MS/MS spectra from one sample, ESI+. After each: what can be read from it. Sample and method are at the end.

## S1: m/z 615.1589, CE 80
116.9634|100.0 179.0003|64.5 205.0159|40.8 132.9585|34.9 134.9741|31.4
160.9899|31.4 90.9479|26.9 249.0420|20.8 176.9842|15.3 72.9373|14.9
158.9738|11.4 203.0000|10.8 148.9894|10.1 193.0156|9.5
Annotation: Ranked ion formulas (unconfirmed): C21H38NaO15P2+, score 0.11.

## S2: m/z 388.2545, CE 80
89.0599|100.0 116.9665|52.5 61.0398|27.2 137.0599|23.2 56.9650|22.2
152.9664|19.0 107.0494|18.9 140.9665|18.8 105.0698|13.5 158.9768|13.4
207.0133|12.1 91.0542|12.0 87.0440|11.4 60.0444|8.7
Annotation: [M+NH4]+ of C16H34O9, probably Octaethylene glycol, OCCOCCOCCOCCOCCOCCOCCOCCO. Confidence 0.80.
Structure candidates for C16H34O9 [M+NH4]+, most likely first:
- 0.80 Octaethylene glycol, OCCOCCOCCOCCOCCOCCOCCOCCO
- 0.20 none of these
Fragment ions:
- 87.0440 = C4H7O2+
- 89.0599 = C4H9O2+ (piece *CCOCCO)
- 91.0542 = C7H7+
- 105.0698 = C8H9+
- 107.0494 = C7H7O+
- 137.0599 = C8H9O2+
- 140.9665 = CHO8+
- 158.9768 = CH3O9+

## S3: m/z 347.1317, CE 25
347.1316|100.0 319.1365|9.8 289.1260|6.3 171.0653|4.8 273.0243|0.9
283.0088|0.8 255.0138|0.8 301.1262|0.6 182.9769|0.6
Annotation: Losses from the precursor: CO to 319.1365. Ranked ion formulas (unconfirmed): C19H23O4S+, score 0.57; C13H24NaO9+, score 0.43. If right, neutral C19H22O4S, [M+H]+. Under C19H23O4S+: main product ions: 319.1365 C18H23O3S+, 301.1262 C18H21O2S+, 289.1260 C17H21O2S+, 171.0653 C8H11O4+.

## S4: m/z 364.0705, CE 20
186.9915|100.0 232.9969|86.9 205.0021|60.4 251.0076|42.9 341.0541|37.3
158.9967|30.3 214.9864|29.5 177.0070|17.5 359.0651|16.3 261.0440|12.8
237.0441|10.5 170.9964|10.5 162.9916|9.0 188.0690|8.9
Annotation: Reads as metal adduct ion. Confidence 0.80.

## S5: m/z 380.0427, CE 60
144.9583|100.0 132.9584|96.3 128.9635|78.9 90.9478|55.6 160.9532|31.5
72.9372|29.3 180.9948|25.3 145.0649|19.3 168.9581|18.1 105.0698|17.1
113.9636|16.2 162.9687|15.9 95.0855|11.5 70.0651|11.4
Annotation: Reads as inorganic or metal-containing ion. Confidence 0.80.

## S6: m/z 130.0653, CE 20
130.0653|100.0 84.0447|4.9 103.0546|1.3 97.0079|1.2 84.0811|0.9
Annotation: Best ion formula, uncertain: C9H8N+.

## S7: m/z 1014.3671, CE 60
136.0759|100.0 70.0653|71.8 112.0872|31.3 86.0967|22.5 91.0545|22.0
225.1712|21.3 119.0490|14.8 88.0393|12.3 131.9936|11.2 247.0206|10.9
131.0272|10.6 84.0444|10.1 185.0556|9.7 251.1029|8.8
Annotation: Fragments with one fitting formula: 136.0759 C8H10NO+, 119.0490 C8H7O+, 112.0872 C5H10N3+, 91.0545 C7H7+, 88.0393 C3H6NO2+, 86.0967 C5H12N+, 84.0444 C4H6NO+, 70.0653 C4H8N+. Possible markers: 136.0759 (tyrosine immonium), 91.0545 (benzyl or tropylium), 86.0967 (leucine or isoleucine immonium).

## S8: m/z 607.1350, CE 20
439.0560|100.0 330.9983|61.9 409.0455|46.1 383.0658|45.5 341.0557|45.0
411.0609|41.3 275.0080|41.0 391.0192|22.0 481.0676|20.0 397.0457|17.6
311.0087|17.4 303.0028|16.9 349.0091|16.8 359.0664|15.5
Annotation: Ranked ion formulas (unconfirmed): C24H33O14P2+, score 0.28.

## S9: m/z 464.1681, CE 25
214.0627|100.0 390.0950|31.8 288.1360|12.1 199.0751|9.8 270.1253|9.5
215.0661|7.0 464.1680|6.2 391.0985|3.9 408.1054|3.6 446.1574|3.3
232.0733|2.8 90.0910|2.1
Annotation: Losses from the precursor: C6H8O6 to 288.1360. Ranked ion formulas (unconfirmed): C24H25F3NO5+, score 0.14; C21H26N3O9+, score 0.14.

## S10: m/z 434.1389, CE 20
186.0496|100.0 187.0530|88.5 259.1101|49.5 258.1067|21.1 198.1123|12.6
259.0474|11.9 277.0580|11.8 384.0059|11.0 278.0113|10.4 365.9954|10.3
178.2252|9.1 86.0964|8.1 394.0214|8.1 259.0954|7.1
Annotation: Losses from the precursor: C6H8O6 to 258.1067. Fragments with one fitting formula: 86.0964 C5H12N+.

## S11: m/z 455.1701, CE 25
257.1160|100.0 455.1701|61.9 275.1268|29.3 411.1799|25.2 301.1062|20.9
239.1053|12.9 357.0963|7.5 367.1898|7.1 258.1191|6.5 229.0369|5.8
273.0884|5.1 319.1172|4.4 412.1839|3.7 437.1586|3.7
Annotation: Losses from the precursor: CO2 to 411.1799. Ranked ion formulas (unconfirmed): C24H24N4NaO4+, score 0.09.

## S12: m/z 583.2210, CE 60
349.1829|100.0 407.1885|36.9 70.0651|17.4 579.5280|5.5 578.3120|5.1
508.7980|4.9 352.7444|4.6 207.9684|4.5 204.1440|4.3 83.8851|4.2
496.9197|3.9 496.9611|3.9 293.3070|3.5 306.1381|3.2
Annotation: Losses from the precursor: C6H8O6 to 407.1885. Fragments with one fitting formula: 70.0651 C4H8N+. Possible markers: 70.0651 (proline immonium).

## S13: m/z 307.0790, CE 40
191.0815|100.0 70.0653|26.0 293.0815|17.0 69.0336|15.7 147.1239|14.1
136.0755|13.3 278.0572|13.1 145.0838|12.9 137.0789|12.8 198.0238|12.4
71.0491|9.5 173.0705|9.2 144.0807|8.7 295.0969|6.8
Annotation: Fragments with one fitting formula: 147.1239 C5H15N4O+, 144.0807 C10H10N+, 136.0755 C8H10NO+, 71.0491 C4H7O+, 70.0653 C4H8N+, 69.0336 C4H5O+. Possible markers: 70.0653 (proline immonium). Ranked ion formulas (unconfirmed): C11H11N6O5+, score 0.26.

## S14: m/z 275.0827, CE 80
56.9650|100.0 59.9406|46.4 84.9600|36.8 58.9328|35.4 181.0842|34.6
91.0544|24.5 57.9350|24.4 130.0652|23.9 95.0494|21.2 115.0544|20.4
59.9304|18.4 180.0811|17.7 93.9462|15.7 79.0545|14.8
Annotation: Fragments with one fitting formula: 115.0544 C9H7+, 95.0494 C6H7O+, 91.0544 C7H7+, 79.0545 C6H7+. Possible markers: 91.0544 (benzyl or tropylium).

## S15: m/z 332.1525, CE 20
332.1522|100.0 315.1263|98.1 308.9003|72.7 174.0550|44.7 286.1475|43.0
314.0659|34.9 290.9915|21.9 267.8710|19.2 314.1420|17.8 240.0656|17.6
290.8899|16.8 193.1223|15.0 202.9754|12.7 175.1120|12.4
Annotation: Losses from the precursor: NH3 to 315.1263, H2O to 314.1420, CH2O2 to 286.1475.

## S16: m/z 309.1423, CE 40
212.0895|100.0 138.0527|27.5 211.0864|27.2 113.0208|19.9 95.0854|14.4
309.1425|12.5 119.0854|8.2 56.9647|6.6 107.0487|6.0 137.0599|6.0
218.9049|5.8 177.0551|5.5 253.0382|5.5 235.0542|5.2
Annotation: Likely formula C13H22N2O5 ([M+Na]+, ion C13H22N2NaO5+). Class: Carboxylic acids and derivatives. Confidence 0.79.
Structure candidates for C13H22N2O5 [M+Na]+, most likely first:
- 0.05 COC(=O)NC(CC(C)C)C(=O)N1CCCC1C(=O)O (in silico)
- 0.05 CCCCOC(=O)NC(C)C(=O)N1CCCC1C(=O)O
- 0.03 CCOC(=O)NC(C(=O)N1CCCC1C(=O)O)C(C)C (in silico)
- 0.87 none of these
Fragment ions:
- 95.0854 = C7H11+
- 107.0487 = C7H7O+
- 113.0208 = C3H6NaO3+
- 119.0854 = C9H11+
- 137.0599 = C8H9O2+
- 138.0527 = C5H9NNaO2+
- 177.0551 = C10H9O3+
- 212.0895 = C8H15NNaO4+ (loss of C5H7NO)
- 309.1425 = precursor

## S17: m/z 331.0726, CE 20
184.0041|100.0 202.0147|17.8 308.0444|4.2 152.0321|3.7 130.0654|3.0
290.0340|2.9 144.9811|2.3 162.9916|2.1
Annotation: Best ion formula, uncertain: C14H16N2NaO4S+. Confidence 0.61.
Fragment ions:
- 184.0041 = C5H7NNaO3S+

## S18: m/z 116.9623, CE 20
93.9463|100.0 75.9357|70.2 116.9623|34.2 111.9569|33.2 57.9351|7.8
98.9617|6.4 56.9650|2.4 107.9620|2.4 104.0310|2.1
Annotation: Reads as inorganic or metal-containing ion. Confidence 0.80.

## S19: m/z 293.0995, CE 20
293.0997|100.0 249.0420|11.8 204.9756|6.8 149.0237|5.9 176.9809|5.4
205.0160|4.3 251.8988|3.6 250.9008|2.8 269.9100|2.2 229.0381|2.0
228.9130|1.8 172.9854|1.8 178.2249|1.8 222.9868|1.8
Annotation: Unassigned.

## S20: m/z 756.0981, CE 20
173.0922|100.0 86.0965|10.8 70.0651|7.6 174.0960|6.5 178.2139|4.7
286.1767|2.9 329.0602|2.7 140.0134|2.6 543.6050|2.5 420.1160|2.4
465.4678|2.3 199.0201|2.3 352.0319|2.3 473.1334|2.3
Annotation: Fragments with one fitting formula: 173.0922 C7H13N2O3+, 86.0965 C5H12N+, 70.0651 C4H8N+.

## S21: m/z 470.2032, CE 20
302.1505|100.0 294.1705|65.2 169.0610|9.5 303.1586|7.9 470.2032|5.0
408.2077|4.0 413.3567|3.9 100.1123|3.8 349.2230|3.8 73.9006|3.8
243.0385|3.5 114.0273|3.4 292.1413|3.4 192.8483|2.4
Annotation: Losses from the precursor: C6H8O6 to 294.1705. Fragments with one fitting formula: 169.0610 C7H9N2O3+.

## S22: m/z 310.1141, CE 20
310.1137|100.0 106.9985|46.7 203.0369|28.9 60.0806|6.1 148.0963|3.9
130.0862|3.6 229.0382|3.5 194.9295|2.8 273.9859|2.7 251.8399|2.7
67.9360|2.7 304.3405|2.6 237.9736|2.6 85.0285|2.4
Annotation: Best ion formula, uncertain: C11H20NO9+. May be an in-source fragment. Confidence 0.72.
Fragment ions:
- 60.0806 = C3H10N+
- 85.0285 = C4H5O2+
- 106.9985 = C2H3O5+
- 130.0862 = C6H12NO2+
- 148.0963 = C6H14NO3+
- 310.1137 = precursor

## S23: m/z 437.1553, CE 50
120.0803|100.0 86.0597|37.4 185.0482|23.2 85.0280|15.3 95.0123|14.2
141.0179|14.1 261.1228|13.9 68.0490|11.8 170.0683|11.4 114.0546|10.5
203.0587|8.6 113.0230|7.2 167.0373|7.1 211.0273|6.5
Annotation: Losses from the precursor: C6H8O6 to 261.1228. Fragments with one fitting formula: 86.0597 C4H8NO+.

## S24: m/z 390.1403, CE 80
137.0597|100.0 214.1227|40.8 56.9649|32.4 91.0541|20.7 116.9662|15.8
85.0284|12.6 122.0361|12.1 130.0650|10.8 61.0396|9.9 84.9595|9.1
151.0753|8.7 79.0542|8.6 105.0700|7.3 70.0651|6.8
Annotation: Ion formula C16H24NO10+; adduct and structure open. A better scan would help confirm this. Confidence 0.95.
Fragment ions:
- 79.0542 = C6H7+
- 85.0284 = C4H5O2+
- 91.0541 = C7H7+
- 105.0700 = C8H9+
- 122.0361 = C7H6O2+•
- 137.0597 = C8H9O2+
- 151.0753 = C9H11O2+
- 214.1227 = C14H16NO+

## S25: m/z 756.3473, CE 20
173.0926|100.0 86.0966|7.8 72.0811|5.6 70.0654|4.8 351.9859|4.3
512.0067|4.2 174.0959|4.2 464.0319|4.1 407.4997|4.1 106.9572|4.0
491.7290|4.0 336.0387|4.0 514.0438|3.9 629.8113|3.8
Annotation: Fragments with one fitting formula: 173.0926 C7H13N2O3+, 86.0966 C5H12N+, 72.0811 C4H10N+. Ranked ion formulas (unconfirmed): C40H51N3NaO10+, score 0.24.

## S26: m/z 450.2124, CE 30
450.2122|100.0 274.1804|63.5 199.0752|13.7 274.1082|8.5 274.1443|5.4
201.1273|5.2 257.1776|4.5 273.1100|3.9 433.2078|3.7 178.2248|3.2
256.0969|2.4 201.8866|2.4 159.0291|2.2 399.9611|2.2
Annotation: Losses from the precursor: C6H8O6 to 274.1804. Ranked ion formulas (unconfirmed): C23H32NO8+, score 0.52. Under C23H32NO8+: fragments: 274.1804 C17H24NO2+, 274.1443 C16H20NO3+, 274.1082 C15H16NO4+, 201.1273 C14H17O+, 199.0752 C13H11O2+.

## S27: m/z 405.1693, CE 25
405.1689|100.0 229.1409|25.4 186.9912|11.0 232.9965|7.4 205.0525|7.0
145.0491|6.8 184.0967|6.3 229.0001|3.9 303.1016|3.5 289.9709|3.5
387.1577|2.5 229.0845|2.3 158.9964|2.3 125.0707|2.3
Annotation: Best ion formula, uncertain: C17H29N2O7S+. Another ion of the same compound would help confirm this.

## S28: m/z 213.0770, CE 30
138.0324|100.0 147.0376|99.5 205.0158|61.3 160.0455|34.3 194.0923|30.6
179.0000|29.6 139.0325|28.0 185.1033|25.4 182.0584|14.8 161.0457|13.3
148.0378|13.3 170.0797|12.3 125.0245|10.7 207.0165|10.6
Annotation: Fragments with one fitting formula: 161.0457 C7H5N4O+.

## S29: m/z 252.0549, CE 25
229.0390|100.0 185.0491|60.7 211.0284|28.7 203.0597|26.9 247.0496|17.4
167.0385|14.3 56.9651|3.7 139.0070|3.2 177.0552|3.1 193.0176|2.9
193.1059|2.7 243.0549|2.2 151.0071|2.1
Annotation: Reads as metal adduct ion. Confidence 0.63.

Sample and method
Study organism: Homo sapiens
Dataset: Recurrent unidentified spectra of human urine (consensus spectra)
